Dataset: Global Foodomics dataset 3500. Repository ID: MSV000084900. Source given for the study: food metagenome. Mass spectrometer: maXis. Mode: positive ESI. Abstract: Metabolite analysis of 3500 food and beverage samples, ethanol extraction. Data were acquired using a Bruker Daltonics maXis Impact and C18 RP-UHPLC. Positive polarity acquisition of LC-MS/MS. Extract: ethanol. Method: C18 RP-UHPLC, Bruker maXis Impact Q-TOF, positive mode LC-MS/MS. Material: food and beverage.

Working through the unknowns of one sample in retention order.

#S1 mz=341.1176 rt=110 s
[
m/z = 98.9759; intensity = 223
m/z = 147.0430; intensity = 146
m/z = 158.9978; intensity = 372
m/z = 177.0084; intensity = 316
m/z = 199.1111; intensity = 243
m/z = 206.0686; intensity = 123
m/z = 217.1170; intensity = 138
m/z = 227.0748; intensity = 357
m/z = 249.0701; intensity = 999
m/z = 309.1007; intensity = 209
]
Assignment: Likely calcium adduct ion: CaC17H21N2O3+.

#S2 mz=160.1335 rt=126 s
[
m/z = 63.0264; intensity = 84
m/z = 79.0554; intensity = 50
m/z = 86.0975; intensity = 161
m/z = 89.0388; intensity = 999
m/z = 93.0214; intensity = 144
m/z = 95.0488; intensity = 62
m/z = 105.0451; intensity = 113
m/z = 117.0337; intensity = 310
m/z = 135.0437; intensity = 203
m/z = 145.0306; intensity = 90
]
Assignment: Best ion formula, uncertain: C8H18NO2+. Some main peaks are unassigned, so the spectrum may be mixed.

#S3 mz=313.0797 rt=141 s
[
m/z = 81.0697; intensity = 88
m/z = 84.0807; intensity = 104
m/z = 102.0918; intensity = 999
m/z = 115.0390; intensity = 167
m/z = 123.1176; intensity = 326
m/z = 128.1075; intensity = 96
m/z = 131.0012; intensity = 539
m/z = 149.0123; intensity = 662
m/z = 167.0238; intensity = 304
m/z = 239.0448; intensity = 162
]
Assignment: Reads as metal adduct ion. A better scan would help confirm this.

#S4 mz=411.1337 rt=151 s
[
m/z = 105.0579; intensity = 296; ann = C7H7N+•
m/z = 106.0649; intensity = 216; ann = C7H8N+
m/z = 124.0870; intensity = 499; ann = C6H10N3+
m/z = 196.0971; intensity = 444; ann = C10H14NO3+
m/z = 204.0438; intensity = 731
m/z = 222.0757; intensity = 999; ann = C11H12NO4+ (C6H11N3O2S lost)
m/z = 224.0928; intensity = 511; ann = C11H14NO4+ (C6H9N3O2S lost)
m/z = 240.0870; intensity = 222; ann = C11H14NO5+ (C6H9N3OS lost)
m/z = 288.0536; intensity = 223; ann = C11H14NO6S+ (C6H9N3 lost)
m/z = 411.1322; intensity = 481; ann = precursor
]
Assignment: Ion C17H23N4O6S+, likely [M+H]+ of C17H22N4O6S; structure open.
Possible structures for C17H22N4O6S [M+H]+ (probability): 0.11 Cc1cc(C)nc(NS(=O)(=O)c2ccc(NCC(=O)C(O)C(O)CO)cc2)n1 (in silico) | 0.89 not listed

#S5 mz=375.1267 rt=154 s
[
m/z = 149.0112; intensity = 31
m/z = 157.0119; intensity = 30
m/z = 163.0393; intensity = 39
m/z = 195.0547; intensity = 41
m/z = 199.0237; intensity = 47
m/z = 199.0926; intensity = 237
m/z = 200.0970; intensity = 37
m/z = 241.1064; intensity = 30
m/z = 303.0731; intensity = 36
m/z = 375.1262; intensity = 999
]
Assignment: Composition C14H24NaO10+; not identified further. A better scan would help confirm this.

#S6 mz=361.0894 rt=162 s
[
m/z = 119.0508; intensity = 168
m/z = 147.0433; intensity = 999; ann = C9H7O2+
m/z = 148.0490; intensity = 172
m/z = 169.0258; intensity = 104; ann = C9H6NaO2+ (C7H12O6 lost)
m/z = 177.0542; intensity = 260; ann = C10H9O3+ (C6H9NaO5 lost)
m/z = 197.0436; intensity = 188
m/z = 215.0529; intensity = 104; ann = C7H12NaO6+ (C9H6O2 lost)
m/z = 243.1363; intensity = 93
m/z = 257.0293; intensity = 121; ann = C10H9O8+ (C6H9Na lost)
m/z = 361.0906; intensity = 425; ann = precursor
]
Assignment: Tentatively O=C(C=Cc1ccc(O)cc1)OC1CC(O)(C(=O)O)CC(O)C1O or a related isomer (C16H18O8, [M+Na]+). Likely class: Organooxygen compounds. A better scan would help confirm this.
Possible structures for C16H18O8 [M+Na]+ (probability): 0.36 O=C(C=Cc1ccc(O)cc1)OC1CC(O)(C(=O)O)CC(O)C1O | 0.10 4-P-Coumaroylquinic acid, O=C(C=Cc1ccc(O)cc1)OC1C(O)CC(O)(C(=O)O)CC1O | 0.03 O=C(C=Cc1ccc(O)cc1)OC(=O)C1(O)CC(O)C(O)C(O)C1 | 0.51 not listed

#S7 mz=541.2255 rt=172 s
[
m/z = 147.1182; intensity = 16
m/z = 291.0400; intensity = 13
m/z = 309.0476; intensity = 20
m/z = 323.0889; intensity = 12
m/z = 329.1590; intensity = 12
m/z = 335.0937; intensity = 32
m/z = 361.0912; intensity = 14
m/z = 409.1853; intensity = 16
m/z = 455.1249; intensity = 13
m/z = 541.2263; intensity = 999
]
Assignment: Best ion formula, uncertain: C24H38NaO12+. A better scan would help confirm this.

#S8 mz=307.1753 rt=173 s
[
m/z = 67.0563; intensity = 121
m/z = 81.0708; intensity = 89; ann = C6H9+
m/z = 83.0861; intensity = 82; ann = C6H11+
m/z = 85.0303; intensity = 128
m/z = 109.1018; intensity = 999; ann = C8H13+ (C6H14O7 lost)
m/z = 110.1041; intensity = 123
m/z = 127.0393; intensity = 74; ann = C6H7O3+ (C8H20O4 lost)
m/z = 127.1128; intensity = 149
m/z = 149.0107; intensity = 88
m/z = 202.1070; intensity = 73
]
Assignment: Composition C14H27O7+; not identified further. A better scan would help confirm this.

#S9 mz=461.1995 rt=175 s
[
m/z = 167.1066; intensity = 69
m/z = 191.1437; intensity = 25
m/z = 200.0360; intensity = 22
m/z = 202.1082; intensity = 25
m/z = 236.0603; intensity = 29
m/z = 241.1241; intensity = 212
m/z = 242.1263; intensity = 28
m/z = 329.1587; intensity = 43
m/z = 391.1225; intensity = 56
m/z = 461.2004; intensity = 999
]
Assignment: Composition C19H34NaO11+; not identified further. This ion alone may not settle the call.

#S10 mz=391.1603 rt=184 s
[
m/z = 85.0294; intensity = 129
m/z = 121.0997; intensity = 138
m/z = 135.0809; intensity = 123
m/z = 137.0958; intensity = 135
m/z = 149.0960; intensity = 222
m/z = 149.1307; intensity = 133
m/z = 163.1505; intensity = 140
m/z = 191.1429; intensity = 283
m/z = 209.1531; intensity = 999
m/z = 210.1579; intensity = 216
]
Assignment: Low-mass fragments fit 149.0960 C10H13O+, 135.0809 C9H11O+.

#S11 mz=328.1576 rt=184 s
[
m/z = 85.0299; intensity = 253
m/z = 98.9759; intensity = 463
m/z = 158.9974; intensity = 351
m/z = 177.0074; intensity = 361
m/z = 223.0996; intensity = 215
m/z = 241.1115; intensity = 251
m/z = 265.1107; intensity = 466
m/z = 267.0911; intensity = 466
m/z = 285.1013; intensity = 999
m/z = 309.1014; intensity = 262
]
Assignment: No annotation.

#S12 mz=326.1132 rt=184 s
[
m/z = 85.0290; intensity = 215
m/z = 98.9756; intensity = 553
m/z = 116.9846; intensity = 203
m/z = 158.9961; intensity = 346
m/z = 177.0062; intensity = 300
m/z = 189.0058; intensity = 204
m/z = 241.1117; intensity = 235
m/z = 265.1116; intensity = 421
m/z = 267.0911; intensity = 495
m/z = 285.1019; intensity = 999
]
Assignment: Low-mass fragments fit 85.0290 C4H5O2+.

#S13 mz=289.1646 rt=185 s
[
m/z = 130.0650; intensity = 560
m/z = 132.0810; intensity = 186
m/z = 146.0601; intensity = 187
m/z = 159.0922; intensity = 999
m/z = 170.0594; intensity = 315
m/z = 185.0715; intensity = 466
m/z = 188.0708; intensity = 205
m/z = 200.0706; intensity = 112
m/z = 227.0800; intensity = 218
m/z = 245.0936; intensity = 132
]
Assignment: Best ion formula, uncertain: C14H25O6+. This ion alone may not settle the call. Some main peaks are unassigned, so the spectrum may be mixed.

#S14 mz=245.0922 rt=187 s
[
m/z = 130.0648; intensity = 380; ann = C9H8N+ (C4H5NO3 lost)
m/z = 132.0800; intensity = 730; ann = C9H10N+ (C4H3NO3 lost)
m/z = 133.0839; intensity = 136
m/z = 142.0659; intensity = 220; ann = C10H8N+ (C3H5NO3 lost)
m/z = 157.0765; intensity = 258; ann = C10H9N2+ (C3H4O3 lost)
m/z = 158.0835; intensity = 223; ann = C10H10N2+•
m/z = 159.0917; intensity = 999; ann = C10H11N2+ (C3H2O3 lost)
m/z = 160.0765; intensity = 138; ann = C10H10NO+ (C3H3NO2 lost)
m/z = 167.0606; intensity = 173; ann = C11H7N2+ (C2H6O3 lost)
m/z = 185.0718; intensity = 752; ann = C11H9N2O+ (C2H4O2 lost)
]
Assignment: Ion C13H13N2O3+, likely [M+H]+ of C13H12N2O3; structure open. Likely class: Indoles and derivatives.
Possible structures for C13H12N2O3 [M+H]+ (probability): 0.05 O=C(O)CC(=O)NC=Cc1c[nH]c2ccccc12 (in silico) | 0.05 4-(1H-indol-3-yl)-2-oxopyrrolidine-3-carboxylic acid, O=C(O)C1C(=O)NCC1c1c[nH]c2ccccc12 | 0.90 not listed

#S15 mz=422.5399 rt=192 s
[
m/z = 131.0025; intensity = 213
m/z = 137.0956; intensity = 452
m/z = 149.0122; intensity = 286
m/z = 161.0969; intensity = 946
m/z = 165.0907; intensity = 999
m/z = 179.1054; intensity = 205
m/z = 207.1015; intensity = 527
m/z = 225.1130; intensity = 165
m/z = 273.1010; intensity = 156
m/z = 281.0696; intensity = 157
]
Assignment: Unknown.

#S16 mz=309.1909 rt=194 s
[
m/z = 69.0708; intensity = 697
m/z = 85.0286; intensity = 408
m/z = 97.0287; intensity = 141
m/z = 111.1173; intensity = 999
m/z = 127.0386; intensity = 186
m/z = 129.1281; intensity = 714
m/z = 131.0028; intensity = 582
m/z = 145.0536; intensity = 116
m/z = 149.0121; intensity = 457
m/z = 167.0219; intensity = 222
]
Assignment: Precursor loses C6H12O6 to 129.1281. Low-mass fragments fit 129.1281 C8H17O+, 111.1173 C8H15+, 97.0287 C5H5O2+, 85.0286 C4H5O2+.

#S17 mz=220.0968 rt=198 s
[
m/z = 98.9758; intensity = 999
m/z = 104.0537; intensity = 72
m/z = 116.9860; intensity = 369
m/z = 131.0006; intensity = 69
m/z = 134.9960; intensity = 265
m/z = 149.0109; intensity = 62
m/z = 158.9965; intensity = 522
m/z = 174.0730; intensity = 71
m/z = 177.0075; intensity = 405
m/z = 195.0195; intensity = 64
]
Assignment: Likely calcium adduct ion: CaC6H18N3O3+.

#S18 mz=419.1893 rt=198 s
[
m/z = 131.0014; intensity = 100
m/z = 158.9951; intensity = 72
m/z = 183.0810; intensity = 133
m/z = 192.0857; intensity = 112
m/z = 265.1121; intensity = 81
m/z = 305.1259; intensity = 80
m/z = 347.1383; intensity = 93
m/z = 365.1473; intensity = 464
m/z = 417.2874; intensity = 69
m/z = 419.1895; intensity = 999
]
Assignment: Unassigned.

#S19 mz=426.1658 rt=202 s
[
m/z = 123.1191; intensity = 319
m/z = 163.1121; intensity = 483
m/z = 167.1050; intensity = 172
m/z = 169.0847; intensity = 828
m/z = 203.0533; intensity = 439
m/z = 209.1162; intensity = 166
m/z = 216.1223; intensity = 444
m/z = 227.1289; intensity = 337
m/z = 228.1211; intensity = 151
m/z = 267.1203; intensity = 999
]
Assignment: Low-mass fragments fit 163.1121 C11H15O+.

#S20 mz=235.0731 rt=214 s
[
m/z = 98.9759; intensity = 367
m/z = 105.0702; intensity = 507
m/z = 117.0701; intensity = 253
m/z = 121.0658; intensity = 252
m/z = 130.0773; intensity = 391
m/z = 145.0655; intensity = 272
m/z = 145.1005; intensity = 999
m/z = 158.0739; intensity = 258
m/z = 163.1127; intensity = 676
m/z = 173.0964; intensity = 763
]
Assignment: Low-mass fragments fit 117.0701 C9H9+, 105.0702 C8H9+.

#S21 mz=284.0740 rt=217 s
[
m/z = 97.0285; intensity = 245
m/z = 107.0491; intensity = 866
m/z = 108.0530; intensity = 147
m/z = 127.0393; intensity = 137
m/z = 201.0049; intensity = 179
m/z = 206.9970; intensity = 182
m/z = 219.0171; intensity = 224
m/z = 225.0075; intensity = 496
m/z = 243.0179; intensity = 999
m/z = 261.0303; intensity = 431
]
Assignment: Reads as metal adduct ion.

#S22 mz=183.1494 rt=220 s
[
m/z = 72.0816; intensity = 999; ann = C4H10N+ (C6H9NO lost)
m/z = 73.0635; intensity = 52
m/z = 84.0159; intensity = 96
m/z = 93.0213; intensity = 325
m/z = 98.9762; intensity = 73
m/z = 112.0291; intensity = 64
m/z = 131.0020; intensity = 117
m/z = 149.0117; intensity = 113
m/z = 151.0215; intensity = 36
m/z = 167.0236; intensity = 72
]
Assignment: Best ion formula, uncertain: C10H19N2O+.

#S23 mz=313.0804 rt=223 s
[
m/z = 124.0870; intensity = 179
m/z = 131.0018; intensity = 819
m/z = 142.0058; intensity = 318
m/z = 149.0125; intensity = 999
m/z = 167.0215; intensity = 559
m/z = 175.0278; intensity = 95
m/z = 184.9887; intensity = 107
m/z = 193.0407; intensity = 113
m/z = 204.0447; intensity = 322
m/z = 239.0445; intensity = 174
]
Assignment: Reads as metal adduct ion.

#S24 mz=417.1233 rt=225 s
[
m/z = 117.0583; intensity = 217; ann = C8H7N+•
m/z = 124.0868; intensity = 285; ann = C6H10N3+
m/z = 146.0575; intensity = 93
m/z = 204.0432; intensity = 248
m/z = 213.0783; intensity = 238
m/z = 230.0820; intensity = 999; ann = C13H12NO3+ (C6H9N3O2S lost)
m/z = 231.0872; intensity = 279
m/z = 232.0969; intensity = 188; ann = C13H14NO3+ (C6H7N3O2S lost)
m/z = 246.0769; intensity = 456; ann = C13H12NO4+ (C6H9N3OS lost)
m/z = 417.1201; intensity = 113; ann = precursor
]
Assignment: Ion C19H21N4O5S+, likely [M+H]+ of C19H20N4O5S; structure open. Likely class: Benzene and substituted derivatives.

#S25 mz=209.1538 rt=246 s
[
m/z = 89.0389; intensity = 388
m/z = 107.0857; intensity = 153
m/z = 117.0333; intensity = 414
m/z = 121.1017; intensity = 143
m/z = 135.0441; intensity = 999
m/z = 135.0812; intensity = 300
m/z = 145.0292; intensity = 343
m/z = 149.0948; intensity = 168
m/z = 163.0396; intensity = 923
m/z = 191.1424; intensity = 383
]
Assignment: Ion C13H21O2+, likely [M+H]+ of C13H20O2; structure open. Some main peaks are unassigned, so the spectrum may be mixed.

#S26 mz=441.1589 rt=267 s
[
m/z = 124.0871; intensity = 386; ann = C6H10N3+
m/z = 146.0960; intensity = 128; ann = C10H12N+
m/z = 204.0435; intensity = 109; ann = C6H10N3O3S+
m/z = 240.1013; intensity = 97
m/z = 242.1161; intensity = 109
m/z = 254.1176; intensity = 999
m/z = 255.1239; intensity = 341
m/z = 270.1129; intensity = 889; ann = C16H16NO3+ (C6H9N3OS lost)
m/z = 271.1162; intensity = 145
m/z = 441.1591; intensity = 267; ann = precursor
]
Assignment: Ion C22H25N4O4S+, likely [M+H]+ of C22H24N4O4S; structure open.

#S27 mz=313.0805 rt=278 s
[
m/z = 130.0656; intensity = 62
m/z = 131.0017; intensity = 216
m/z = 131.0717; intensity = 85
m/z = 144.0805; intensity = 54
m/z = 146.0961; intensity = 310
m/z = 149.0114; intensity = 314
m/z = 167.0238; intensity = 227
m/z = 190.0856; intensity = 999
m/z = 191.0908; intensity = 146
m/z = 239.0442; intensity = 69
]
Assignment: Reads as metal adduct ion. A better scan would help confirm this.

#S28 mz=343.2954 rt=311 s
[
m/z = 98.9763; intensity = 41
m/z = 109.0988; intensity = 33
m/z = 131.0018; intensity = 80
m/z = 149.0143; intensity = 112
m/z = 167.0209; intensity = 32
m/z = 189.0057; intensity = 39
m/z = 192.9974; intensity = 33
m/z = 240.2325; intensity = 999; ann = C15H30NO+ (C4H9NO2 lost)
m/z = 241.2333; intensity = 121
m/z = 249.0264; intensity = 65
]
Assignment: Composition C19H39N2O3+; not identified further. Likely class: Carboxylic acids and derivatives. A better scan would help confirm this.

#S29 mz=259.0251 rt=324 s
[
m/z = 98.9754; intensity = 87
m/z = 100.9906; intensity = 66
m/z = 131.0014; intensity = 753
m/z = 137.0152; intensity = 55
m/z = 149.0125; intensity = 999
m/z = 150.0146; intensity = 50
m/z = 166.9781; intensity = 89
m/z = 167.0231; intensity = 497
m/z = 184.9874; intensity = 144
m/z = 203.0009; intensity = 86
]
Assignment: Reads as metal adduct ion.

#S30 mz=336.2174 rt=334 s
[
m/z = 119.0486; intensity = 110; ann = C8H7O+
m/z = 123.0438; intensity = 320; ann = C7H7O2+
m/z = 131.0025; intensity = 136
m/z = 136.0762; intensity = 999; ann = C8H10NO+ tyrosine immonium
m/z = 147.0444; intensity = 131; ann = C9H7O2+ (C10H23NO2 lost)
m/z = 149.0102; intensity = 203
m/z = 151.0081; intensity = 105
m/z = 165.0544; intensity = 530; ann = C9H9O3+ from *C(Cc1ccc(O)cc1)C(=O)O
m/z = 169.0195; intensity = 93
m/z = 182.0826; intensity = 281
]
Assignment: [M+H]+ of C19H29NO4, probably C10:0 N-Acyl Tyrosine, CCCCCCCCCC(=O)NC(Cc1ccc(O)cc1)C(=O)O. Likely class: Carboxylic acids and derivatives. A better scan would help confirm this.
Possible structures for C19H29NO4 [M+H]+ (probability): 0.80 C10:0 N-Acyl Tyrosine, CCCCCCCCCC(=O)NC(Cc1ccc(O)cc1)C(=O)O | 0.20 not listed

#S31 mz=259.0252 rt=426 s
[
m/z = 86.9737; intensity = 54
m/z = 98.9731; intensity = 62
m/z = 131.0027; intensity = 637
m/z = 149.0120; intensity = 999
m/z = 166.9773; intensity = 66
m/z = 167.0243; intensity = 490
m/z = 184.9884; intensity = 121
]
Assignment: Reads as metal adduct ion.

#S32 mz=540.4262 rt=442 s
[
m/z = 95.0868; intensity = 34
m/z = 102.0917; intensity = 73; ann = C5H12NO+
m/z = 123.1172; intensity = 193; ann = C9H15+
m/z = 283.2625; intensity = 360; ann = C18H35O2+
m/z = 284.2668; intensity = 67
m/z = 340.3214; intensity = 999; ann = C21H42NO2+
m/z = 341.3224; intensity = 226
m/z = 366.3374; intensity = 83; ann = C23H44NO2+ (C8H14O4 lost)
m/z = 540.4278; intensity = 202; ann = precursor
]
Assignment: Ion C31H58NO6+, likely [M+H]+ of C31H57NO6; structure open. Likely class: Fatty Acyls.
Possible structures for C31H57NO6 [M+H]+ (probability): 0.23 CCCCCCCCCCCCCCCC(=O)OCCN1C(C)(C)CC(OC(=O)CCC(=O)O)CC1(C)C (in silico) | 0.77 not listed

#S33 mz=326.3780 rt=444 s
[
m/z = 131.0027; intensity = 83
m/z = 167.0252; intensity = 40
m/z = 186.2222; intensity = 226; ann = C12H28N+ (C10H20 lost)
m/z = 195.0176; intensity = 40
m/z = 326.3781; intensity = 999; ann = precursor
]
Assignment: Tentatively Didecyl-dimethylammonium, CCCCCCCCCC[N+](C)(C)CCCCCCCCCC or a related isomer (C22H48N, [M]+). Likely class: Organonitrogen compounds.
Possible structures for C22H48N [M]+ (probability): 0.68 Didecyl-dimethylammonium, CCCCCCCCCC[N+](C)(C)CCCCCCCCCC | 0.32 not listed

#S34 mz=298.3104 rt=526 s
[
m/z = 102.0914; intensity = 37; ann = C5H12NO+ (C14H28 lost)
m/z = 116.1081; intensity = 52
m/z = 238.2519; intensity = 39
m/z = 256.2631; intensity = 327; ann = C16H34NO+ (C3H6 lost)
m/z = 257.2656; intensity = 73
m/z = 298.3115; intensity = 999; ann = precursor
]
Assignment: Ion C19H40NO+, likely [M+H]+ of C19H39NO; structure open. Likely class: Fatty Acyls.
Possible structures for C19H39NO [M+H]+ (probability): 0.15 Hexadecanoic acid propylamide, CCCCCCCCCCCCCCCC(=O)NCCC | 0.09 Palmitoylisopropylamide, CCCCCCCCCCCCCCCC(=O)NC(C)C | 0.76 not listed
